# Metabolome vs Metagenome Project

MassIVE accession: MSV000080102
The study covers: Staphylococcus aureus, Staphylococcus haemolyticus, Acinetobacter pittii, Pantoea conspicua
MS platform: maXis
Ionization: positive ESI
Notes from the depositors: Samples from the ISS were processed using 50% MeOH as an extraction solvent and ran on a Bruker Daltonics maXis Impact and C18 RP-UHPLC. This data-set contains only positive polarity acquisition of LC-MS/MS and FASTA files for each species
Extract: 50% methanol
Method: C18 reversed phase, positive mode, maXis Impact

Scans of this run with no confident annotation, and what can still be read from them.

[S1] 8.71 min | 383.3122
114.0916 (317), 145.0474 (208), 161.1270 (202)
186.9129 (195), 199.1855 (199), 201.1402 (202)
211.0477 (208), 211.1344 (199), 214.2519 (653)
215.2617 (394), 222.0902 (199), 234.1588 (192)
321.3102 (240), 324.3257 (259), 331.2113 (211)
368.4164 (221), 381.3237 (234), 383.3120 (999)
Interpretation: Low-mass fragments fit 114.0916 C6H12NO+.

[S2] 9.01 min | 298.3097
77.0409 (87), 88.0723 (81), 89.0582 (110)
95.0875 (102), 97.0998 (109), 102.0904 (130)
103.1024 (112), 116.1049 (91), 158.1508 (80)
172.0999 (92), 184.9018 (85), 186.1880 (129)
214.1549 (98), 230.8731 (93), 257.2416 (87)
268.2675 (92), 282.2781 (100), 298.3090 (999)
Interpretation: Tentative composition C19H40NO+.

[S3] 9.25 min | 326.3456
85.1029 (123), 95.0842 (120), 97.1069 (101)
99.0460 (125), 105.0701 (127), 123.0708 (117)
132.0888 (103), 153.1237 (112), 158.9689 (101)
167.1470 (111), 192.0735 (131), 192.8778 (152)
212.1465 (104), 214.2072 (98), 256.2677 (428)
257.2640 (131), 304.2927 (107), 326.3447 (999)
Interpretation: Low-mass fragments fit 105.0701 C8H9+.

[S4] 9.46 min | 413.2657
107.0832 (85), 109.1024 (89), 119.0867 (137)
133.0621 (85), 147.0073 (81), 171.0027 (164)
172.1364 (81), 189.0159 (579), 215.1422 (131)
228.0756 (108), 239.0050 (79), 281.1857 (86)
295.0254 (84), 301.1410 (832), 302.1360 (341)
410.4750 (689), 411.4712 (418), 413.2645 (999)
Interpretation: [M+Na]+ of C24H38O4; a weak lead is Dioctyl Phthalate, CCCCCCCCOC(=O)c1ccccc1C(=O)OCCCCCCCC or something close to it.

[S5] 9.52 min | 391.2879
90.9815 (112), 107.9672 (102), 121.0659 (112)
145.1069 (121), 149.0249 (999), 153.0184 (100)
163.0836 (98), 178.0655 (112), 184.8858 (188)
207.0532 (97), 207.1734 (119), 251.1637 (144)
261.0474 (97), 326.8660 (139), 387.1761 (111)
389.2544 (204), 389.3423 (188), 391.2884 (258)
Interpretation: No confident match or formula.

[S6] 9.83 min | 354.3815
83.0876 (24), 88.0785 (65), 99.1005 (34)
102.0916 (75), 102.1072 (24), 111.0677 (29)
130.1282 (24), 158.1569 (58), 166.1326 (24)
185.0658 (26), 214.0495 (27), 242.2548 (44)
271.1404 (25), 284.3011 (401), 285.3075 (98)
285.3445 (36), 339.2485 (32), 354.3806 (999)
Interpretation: Low-mass fragments fit 102.0916 C5H12NO+.

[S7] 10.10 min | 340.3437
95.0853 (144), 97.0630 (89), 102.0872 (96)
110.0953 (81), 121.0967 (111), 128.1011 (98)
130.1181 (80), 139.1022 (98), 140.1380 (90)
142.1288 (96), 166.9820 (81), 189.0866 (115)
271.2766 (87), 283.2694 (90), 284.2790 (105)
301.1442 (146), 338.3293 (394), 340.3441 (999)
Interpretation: Low-mass fragments fit 121.0967 C4H13N2O2+, 95.0853 C7H11+.

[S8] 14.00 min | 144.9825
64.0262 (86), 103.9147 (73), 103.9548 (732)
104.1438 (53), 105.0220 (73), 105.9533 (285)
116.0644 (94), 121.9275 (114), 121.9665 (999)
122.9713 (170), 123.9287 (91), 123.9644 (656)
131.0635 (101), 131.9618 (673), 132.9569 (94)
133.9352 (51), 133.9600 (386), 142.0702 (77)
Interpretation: Likely inorganic or metal-containing ion. (p = 0.80)

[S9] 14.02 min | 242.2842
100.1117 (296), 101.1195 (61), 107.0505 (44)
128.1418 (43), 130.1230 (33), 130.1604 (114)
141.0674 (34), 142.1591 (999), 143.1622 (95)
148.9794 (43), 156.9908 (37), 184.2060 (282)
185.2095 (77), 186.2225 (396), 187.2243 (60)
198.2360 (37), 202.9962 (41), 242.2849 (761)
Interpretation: The ion is C16H36N+. This scan alone may not settle the call. (p = 0.90)
